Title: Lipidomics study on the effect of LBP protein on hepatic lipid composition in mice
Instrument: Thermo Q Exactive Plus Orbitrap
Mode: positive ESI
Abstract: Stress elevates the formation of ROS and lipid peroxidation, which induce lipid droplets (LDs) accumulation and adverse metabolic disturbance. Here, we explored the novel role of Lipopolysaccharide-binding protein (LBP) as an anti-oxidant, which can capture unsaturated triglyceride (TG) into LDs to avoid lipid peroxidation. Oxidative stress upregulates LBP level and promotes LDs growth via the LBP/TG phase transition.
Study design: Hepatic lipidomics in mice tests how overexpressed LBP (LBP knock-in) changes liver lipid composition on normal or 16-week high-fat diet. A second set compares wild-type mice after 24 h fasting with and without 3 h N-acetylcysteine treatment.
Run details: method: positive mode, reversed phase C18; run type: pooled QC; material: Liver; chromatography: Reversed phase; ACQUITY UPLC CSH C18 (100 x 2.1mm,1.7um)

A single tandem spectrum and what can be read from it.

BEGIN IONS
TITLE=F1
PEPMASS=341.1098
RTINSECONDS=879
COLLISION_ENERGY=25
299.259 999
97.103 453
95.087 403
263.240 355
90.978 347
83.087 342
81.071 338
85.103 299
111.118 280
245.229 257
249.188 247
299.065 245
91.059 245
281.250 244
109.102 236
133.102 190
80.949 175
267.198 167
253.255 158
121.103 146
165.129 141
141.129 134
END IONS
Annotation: Fragments with one fitting formula: 133.102 C10H13+, 111.118 C8H15+, 109.102 C8H13+, 85.103 C6H13+, 81.071 C6H9+. No confident formula. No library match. The spectrum may be mixed.
